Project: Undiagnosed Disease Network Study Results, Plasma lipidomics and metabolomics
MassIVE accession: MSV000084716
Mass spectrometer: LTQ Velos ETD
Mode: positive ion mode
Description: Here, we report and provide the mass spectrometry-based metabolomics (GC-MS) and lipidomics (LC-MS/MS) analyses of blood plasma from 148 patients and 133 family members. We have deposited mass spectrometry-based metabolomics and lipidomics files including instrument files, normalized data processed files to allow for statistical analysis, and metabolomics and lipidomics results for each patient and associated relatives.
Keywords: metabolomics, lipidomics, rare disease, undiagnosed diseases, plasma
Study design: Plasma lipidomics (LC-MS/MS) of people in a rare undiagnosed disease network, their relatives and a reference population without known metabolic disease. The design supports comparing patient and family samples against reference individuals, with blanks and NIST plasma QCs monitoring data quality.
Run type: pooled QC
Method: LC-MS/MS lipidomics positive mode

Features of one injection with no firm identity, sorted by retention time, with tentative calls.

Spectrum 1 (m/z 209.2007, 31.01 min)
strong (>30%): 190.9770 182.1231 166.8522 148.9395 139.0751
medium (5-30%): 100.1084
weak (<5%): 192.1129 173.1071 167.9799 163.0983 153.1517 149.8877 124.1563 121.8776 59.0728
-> Likely siloxane background ion. This scan alone may not settle the call. Estimated probability 0.88.

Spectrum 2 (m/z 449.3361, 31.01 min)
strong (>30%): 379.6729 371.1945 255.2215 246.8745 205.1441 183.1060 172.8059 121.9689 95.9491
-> Tentative composition C26H45N2O4+. This scan alone may not settle the call.

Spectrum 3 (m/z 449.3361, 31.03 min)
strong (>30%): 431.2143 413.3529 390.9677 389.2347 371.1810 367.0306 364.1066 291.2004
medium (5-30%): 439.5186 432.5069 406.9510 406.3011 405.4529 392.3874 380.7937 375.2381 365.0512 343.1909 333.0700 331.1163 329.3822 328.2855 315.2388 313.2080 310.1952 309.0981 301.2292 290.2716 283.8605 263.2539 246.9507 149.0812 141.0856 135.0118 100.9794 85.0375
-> Tentative composition C26H45N2O4+. This scan alone may not settle the call. Much of the strong signal is not assigned to this ion.

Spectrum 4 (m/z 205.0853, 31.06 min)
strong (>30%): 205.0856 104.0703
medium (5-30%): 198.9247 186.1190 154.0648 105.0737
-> Tentative composition C12H13O3+. This scan alone may not settle the call.

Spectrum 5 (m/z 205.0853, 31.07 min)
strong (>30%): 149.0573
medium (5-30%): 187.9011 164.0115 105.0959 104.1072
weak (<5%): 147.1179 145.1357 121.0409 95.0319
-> Tentative composition C12H13O3+. This scan alone may not settle the call. Much of the strong signal is not assigned to this ion.

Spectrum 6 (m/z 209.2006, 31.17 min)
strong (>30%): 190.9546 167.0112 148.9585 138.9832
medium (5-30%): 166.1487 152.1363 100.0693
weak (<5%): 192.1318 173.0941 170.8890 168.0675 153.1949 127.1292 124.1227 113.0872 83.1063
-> Likely siloxane background ion. This scan alone may not settle the call. Estimated probability 0.81.

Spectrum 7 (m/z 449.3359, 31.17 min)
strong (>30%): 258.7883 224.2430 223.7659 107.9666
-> Tentative composition C26H45N2O4+. This scan alone may not settle the call.

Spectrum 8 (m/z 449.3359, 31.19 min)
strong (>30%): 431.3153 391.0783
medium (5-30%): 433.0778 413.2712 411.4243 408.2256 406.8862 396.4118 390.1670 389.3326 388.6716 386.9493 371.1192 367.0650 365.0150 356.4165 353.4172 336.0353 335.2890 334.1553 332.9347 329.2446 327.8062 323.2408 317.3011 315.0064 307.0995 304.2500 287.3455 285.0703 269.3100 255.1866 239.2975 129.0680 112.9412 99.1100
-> Tentative composition C26H45N2O4+. This scan alone may not settle the call.
